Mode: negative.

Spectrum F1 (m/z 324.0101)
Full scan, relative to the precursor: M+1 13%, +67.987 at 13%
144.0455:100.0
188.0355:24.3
No confident formula. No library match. Retention time: 462 s. Collision energy 40.

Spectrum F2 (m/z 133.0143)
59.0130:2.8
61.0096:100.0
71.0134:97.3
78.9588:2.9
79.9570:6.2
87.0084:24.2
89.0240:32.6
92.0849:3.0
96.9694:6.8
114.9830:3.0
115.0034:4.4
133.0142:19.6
Neutral losses: CO2 to 89.0240. Fragments: 89.0240 C3H5O3-, 87.0084 C3H3O3-, 71.0134 C3H3O2-. The ion is C4H5O5-. The spectrum may be mixed. Retention time: 458 s. Collision energy 40.

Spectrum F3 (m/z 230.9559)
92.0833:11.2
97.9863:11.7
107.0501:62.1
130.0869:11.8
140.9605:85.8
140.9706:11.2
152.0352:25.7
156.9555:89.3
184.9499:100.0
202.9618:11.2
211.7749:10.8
Likely inorganic or metal-containing ion. The spectrum may be mixed. Retention time: 461 s. Collision energy 40.

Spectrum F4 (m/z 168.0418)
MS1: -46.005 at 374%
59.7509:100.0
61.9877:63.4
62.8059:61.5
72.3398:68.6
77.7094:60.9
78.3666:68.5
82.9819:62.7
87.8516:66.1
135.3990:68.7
Tentative composition C5H11O4S-. What was isolated is the M+1 isotope of that ion. Retention time: 461 s. Collision energy 40.

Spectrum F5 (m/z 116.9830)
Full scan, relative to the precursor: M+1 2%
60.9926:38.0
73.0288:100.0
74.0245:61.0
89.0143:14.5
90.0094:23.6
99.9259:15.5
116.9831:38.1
Tentative composition C3HO5-. Retention time: 458 s. Collision energy 40.

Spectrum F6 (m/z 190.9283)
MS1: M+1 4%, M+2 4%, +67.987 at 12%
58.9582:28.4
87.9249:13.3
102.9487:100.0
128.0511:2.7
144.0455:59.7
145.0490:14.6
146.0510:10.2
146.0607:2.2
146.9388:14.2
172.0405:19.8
Likely inorganic or metal-containing ion. A better scan would help confirm this. Retention time: 463 s. Collision energy 40.

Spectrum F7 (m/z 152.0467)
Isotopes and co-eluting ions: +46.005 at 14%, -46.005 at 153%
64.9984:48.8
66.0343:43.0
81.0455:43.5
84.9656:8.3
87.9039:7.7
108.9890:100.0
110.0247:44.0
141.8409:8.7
Assigned ions: 110.0247 C5H4NO2-, 81.0455 C4H5N2-, 66.0343 C4H4N-. Tentative composition C6H6N3O2-. Some main peaks are unassigned, so the spectrum may be mixed. Retention time: 459 s. Collision energy 40.

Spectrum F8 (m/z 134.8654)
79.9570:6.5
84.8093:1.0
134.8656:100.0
Likely inorganic or metal-containing ion. A better scan would help confirm this. Retention time: 463 s. Collision energy 40.

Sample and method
Organism: Canis lupus familiaris
Instrument: Thermo Q Exactive Orbitrap
Study design: Serum metabolomes of diabetic dogs were compared with breed-matched healthy control dogs to test whether they resemble human type 1 diabetes. Untargeted LC-MS was run in positive and negative ion modes.
Material: serum
Run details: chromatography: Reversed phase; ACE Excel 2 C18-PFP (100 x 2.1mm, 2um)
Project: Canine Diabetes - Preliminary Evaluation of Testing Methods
